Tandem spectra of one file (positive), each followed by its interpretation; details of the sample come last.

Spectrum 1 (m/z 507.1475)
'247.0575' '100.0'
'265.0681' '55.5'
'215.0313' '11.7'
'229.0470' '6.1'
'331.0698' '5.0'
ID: Tentative composition C22H28NaO12+. RT 144 s.

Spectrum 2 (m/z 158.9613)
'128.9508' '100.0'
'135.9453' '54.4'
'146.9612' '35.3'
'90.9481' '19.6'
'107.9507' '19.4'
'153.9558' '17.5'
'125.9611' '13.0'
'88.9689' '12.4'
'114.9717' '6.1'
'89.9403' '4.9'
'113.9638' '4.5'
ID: Reads as inorganic or metal-containing ion. RT 139 s.

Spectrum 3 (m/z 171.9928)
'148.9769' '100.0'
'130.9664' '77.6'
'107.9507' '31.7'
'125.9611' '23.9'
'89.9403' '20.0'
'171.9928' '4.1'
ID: Reads as inorganic or metal-containing ion. RT 136 s.

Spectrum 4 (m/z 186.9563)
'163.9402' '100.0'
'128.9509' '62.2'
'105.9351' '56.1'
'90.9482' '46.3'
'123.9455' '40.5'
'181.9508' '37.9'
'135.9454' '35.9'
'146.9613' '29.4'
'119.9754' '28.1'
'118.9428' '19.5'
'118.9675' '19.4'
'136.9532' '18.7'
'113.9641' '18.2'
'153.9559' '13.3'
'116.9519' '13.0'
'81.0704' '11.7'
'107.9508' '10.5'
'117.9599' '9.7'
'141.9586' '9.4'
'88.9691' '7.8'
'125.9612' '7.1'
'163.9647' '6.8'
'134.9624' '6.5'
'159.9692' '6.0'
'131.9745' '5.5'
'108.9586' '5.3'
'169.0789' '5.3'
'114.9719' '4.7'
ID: Reads as inorganic or metal-containing ion. RT 143 s.

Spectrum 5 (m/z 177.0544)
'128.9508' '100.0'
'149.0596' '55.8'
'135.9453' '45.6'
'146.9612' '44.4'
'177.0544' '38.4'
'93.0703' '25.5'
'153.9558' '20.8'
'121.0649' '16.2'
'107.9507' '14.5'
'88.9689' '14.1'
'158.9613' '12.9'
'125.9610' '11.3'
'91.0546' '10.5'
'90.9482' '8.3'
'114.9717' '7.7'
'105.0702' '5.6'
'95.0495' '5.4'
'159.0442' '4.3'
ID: Tentative composition C10H9O3+. Some main peaks are unassigned, so the spectrum may be mixed. RT 135 s.

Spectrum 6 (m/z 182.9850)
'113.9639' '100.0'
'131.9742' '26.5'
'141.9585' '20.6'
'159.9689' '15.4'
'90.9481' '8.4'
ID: Reads as inorganic or metal-containing ion. RT 136 s.

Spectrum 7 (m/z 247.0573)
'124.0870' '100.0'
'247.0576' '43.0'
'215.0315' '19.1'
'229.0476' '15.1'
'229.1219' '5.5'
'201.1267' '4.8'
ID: The ion is C11H12NaO5+. This ion alone may not settle the call. RT 140 s.

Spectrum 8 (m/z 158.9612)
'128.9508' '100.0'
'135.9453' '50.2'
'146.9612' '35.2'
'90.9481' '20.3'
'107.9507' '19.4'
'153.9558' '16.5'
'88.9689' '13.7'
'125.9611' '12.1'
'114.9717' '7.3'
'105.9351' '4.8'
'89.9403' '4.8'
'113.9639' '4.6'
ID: Reads as inorganic or metal-containing ion. RT 134 s.

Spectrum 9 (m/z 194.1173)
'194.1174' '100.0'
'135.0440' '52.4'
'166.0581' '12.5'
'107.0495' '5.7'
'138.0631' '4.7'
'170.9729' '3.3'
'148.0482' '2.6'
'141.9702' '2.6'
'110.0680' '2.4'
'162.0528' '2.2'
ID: The ion is C11H16NO2+. This scan alone may not settle the call. RT 133 s.

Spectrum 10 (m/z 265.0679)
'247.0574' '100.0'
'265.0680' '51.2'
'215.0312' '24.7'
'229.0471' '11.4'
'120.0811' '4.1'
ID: Tentative composition C11H14NaO6+. RT 141 s.
Possible structures for C11H14O6 [M+Na]+ (probability): COC(=O)C1=COC(O)C2C(CO)=CCC12O (in silico): 0.11; COC(=O)C1=COC(O)=C2C(C)(O)CCC12O: 0.06; COC(=O)C1=COC(O)C2C(C)=CC(O)C12O: 0.06; COC(=O)C1=COC(O)C2C1C=CC2(O)CO: 0.05; none of these: 0.72

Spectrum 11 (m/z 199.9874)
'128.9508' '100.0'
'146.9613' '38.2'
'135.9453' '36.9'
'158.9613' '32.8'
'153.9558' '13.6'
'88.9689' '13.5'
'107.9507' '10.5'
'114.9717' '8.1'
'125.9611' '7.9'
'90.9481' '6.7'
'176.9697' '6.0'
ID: Reads as inorganic or metal-containing ion. RT 143 s.

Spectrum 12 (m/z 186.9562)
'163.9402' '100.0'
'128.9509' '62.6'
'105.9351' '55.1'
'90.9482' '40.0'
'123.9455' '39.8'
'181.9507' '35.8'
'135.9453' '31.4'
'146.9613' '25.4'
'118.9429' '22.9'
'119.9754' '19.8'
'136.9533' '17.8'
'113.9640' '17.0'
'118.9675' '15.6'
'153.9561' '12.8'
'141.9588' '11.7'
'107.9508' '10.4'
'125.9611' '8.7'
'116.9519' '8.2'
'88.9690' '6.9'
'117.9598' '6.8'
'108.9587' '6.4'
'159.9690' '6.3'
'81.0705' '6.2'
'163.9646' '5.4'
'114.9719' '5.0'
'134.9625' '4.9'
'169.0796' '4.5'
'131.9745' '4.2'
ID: Reads as inorganic or metal-containing ion. RT 138 s.

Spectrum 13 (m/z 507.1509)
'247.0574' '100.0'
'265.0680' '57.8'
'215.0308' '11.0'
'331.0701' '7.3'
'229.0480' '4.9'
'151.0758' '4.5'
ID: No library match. Tentative formulas, best first: C25H23N4O8+, score 0.12. RT 144 s.

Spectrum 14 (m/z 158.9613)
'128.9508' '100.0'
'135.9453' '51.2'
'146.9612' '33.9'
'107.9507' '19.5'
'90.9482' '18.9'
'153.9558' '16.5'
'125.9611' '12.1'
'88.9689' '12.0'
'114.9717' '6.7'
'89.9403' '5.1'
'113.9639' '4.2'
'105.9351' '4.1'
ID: Reads as inorganic or metal-containing ion. RT 144 s.

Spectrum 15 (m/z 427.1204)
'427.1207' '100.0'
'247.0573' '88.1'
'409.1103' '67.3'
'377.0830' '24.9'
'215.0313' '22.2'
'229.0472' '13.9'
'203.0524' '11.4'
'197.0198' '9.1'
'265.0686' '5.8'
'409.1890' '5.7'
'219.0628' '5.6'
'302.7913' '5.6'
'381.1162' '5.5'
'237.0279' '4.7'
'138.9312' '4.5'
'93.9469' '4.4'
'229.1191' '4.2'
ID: Tentatively Theviridoside, COC(=O)C1=COC(OC2OC(CO)C(O)C(O)C2O)C2C(CO)=CCC12O or a related isomer (C17H24O11, [M+Na]+). RT 141 s.
Possible structures for C17H24O11 [M+Na]+ (probability): Theviridoside, COC(=O)C1=COC(OC2OC(CO)C(O)C(O)C2O)C2C(CO)=CCC12O: 0.17; 5,9-epi-7,8-didehydropenstemoside, COC(=O)C1=COC(OC2OC(CO)C(O)C(O)C2O)C2C(C)=CC(O)C12O: 0.05; none of these: 0.78

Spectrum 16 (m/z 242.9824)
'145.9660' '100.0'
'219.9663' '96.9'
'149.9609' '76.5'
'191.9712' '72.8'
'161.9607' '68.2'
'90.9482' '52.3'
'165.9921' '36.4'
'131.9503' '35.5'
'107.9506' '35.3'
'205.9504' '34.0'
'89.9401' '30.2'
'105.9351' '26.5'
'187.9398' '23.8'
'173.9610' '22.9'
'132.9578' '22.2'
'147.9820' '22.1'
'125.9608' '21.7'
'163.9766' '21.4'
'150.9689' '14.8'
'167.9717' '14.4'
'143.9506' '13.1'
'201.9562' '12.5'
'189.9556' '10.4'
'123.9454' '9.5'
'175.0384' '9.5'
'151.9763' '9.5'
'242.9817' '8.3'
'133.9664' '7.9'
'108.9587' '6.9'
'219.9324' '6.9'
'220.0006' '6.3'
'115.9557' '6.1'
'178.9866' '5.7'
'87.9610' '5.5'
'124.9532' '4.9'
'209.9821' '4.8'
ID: Reads as inorganic or metal-containing ion. RT 133 s.

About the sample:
Species: Stachytarpheta cayennensis
Instrument: Q Exactive
Preparation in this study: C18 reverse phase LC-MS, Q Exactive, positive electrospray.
Run details: latitude and longitude as deposited: 21.62 N, 158.02 W; material: plant; method: C18 reverse phase, positive mode, Q Exactive; extract: methanol-water (4:1)
Project: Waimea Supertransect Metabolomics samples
